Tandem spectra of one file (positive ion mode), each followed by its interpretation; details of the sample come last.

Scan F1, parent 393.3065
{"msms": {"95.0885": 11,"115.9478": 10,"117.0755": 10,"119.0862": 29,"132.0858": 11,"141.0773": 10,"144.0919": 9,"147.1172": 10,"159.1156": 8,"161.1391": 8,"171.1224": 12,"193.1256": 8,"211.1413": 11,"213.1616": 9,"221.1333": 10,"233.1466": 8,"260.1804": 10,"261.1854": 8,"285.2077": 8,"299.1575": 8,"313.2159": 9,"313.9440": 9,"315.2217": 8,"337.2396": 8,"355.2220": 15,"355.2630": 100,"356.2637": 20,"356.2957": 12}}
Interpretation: Fragments with one fitting formula: 161.1391 C6H17N4O+, 147.1172 C11H15+. Elutes at 4.8 min.

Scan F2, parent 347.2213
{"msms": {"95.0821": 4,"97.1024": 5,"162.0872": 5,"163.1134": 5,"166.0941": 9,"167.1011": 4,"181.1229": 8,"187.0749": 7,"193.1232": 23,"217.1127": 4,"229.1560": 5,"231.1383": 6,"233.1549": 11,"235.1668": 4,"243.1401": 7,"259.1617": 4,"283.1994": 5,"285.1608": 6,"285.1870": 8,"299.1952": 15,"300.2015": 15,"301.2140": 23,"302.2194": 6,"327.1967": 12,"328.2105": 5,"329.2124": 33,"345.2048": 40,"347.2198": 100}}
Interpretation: Ion formula C21H31O4+; adduct and structure open. Elutes at 6.1 min.

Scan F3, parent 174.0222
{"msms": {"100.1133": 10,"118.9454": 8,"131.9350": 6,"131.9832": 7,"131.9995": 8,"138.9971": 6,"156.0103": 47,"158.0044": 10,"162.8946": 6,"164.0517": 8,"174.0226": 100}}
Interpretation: C6H8NO3S+; most likely C6H7NO3S as [M+H]+. No structure assigned. Elutes at 1.7 min.

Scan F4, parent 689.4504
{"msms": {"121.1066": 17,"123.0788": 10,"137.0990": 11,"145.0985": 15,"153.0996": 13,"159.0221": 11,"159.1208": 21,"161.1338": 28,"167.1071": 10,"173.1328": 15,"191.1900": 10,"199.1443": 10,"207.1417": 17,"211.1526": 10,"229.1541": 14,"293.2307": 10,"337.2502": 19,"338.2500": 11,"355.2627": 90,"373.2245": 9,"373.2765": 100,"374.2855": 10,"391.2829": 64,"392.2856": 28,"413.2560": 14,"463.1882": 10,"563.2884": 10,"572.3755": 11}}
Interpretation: Fragments with one fitting formula: 173.1328 C13H17+. Elutes at 5.0 min.

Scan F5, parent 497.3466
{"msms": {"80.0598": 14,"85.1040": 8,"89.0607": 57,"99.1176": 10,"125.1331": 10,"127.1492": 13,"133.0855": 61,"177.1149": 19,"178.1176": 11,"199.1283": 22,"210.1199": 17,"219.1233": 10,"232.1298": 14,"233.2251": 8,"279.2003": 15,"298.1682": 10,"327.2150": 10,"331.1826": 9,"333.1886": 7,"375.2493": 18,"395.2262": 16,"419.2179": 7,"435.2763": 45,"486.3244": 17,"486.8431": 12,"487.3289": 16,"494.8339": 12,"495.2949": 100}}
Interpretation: Tentative composition C28H49O7+. Elutes at 6.8 min.

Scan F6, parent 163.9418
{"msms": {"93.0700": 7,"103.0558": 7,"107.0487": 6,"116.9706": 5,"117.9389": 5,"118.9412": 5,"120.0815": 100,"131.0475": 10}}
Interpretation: Unassigned. Elutes at 1.1 min.

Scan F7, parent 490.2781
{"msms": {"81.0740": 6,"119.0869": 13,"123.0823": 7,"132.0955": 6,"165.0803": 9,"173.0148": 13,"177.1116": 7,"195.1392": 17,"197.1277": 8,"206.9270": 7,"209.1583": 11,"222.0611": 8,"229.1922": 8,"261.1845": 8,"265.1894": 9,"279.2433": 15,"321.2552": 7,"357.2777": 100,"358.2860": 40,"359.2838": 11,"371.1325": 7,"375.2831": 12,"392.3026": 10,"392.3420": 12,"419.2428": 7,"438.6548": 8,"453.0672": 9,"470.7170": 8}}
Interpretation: Tentative composition C27H40NO7+. A better scan would help confirm this. (p = 0.71). Elutes at 4.6 min.
Annotated peaks: 419.2428 C24H35O6+; 358.2860 C24H38O2+•; 357.2777 C24H37O2+; 261.1845 C17H25O2+; 222.0611 C7H12NO7+

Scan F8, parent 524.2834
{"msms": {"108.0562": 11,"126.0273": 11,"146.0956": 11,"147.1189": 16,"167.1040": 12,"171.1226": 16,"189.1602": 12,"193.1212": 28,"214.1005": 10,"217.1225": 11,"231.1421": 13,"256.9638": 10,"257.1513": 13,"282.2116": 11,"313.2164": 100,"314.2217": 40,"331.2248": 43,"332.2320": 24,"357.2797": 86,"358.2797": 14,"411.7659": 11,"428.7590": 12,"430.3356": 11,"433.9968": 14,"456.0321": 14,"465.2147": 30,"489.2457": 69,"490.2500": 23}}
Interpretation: Tentative composition C27H42NO9+. This ion alone may not settle the call. Elutes at 5.0 min.

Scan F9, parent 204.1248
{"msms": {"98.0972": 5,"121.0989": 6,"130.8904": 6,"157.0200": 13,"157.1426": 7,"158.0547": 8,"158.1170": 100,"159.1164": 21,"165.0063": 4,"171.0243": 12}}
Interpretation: Fragments with one fitting formula: 159.1164 C12H15+. Elutes at 0.9 min.

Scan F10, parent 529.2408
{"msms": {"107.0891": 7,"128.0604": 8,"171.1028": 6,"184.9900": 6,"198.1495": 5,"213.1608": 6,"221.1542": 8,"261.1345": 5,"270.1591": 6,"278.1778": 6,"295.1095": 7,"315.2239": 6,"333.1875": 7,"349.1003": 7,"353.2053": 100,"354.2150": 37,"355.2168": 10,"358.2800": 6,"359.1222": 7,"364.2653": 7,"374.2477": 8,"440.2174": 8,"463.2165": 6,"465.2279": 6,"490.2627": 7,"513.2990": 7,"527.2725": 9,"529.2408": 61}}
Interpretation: Tentative composition C27H38NaO9+. A better scan would help confirm this. Elutes at 5.0 min.

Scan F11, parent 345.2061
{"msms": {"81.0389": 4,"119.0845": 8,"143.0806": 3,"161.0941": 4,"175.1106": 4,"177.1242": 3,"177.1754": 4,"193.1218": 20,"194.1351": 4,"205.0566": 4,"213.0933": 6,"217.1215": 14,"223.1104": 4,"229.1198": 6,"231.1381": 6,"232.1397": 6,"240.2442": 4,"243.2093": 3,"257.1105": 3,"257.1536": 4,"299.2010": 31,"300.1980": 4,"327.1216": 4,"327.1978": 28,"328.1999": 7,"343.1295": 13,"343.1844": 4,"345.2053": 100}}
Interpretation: Tentatively 11-Nor-9-carboxy-.DELTA.9-THC, CCCCCc1cc(O)c2c(c1)OC(C)(C)C1CCC(C(=O)O)=CC21 (C21H28O4, [M+H]+). Elutes at 5.1 min.

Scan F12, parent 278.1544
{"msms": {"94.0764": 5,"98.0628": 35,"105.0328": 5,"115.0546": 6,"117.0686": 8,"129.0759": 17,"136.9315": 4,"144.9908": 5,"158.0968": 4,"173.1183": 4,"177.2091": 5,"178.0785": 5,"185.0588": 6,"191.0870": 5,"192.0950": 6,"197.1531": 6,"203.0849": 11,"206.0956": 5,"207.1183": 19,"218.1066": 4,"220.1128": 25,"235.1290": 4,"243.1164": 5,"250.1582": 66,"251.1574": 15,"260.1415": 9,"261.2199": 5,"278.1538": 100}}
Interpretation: Tentative composition C19H20NO+. Elutes at 5.3 min.

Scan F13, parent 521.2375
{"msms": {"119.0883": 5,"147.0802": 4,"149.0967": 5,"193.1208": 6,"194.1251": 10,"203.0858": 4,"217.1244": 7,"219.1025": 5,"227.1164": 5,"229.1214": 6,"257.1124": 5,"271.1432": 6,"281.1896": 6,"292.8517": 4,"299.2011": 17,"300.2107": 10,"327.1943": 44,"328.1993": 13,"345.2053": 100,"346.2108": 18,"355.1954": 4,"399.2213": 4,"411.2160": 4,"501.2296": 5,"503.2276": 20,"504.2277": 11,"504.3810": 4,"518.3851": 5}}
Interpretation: C27H37O10+; most likely C27H36O10 as [M+H]+. No structure assigned. (p = 0.82). Elutes at 5.3 min.
Possible structures for C27H36O10 [M+H]+ (probability): 39% CCCCCc1cc(O)c2c(c1)OC(C)(C)C1CCC(C(=O)OC3OC(C(=O)O)C(O)C(O)C3O)=CC21; 7% CCCCCc1cc(OC2OC(C(=O)O)C(O)C(O)C2O)c2c(c1)OC(C)(C)C1CCC(C(=O)O)=CC21; 54% other
Annotated peaks: 503.2276 C27H35O9+; 411.2160 C25H31O5+; 355.1954 C15H31O9+; 345.2053 C21H29O4+; 327.1943 C21H27O3+; 299.2011 C20H27O2+; 281.1896 C20H25O+; 229.1214 C15H17O2+; 203.0858 C16H11+; 149.0967 C10H13O+; 147.0802 C10H11O+

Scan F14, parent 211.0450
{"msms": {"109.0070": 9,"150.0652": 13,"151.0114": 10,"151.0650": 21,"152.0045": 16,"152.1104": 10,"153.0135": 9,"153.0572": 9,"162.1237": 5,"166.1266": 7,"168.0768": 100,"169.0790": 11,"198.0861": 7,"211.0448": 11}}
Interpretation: No confident match or formula. Elutes at 9.4 min.

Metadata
Species: Homo sapiens
Mass spectrometer: maXis
Study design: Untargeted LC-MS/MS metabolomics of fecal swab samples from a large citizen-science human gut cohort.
Clinical group: unhealthy (not otherwise specified)
Material: feces
Extract: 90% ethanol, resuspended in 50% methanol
Title: AmericanGut3K dataset
Repository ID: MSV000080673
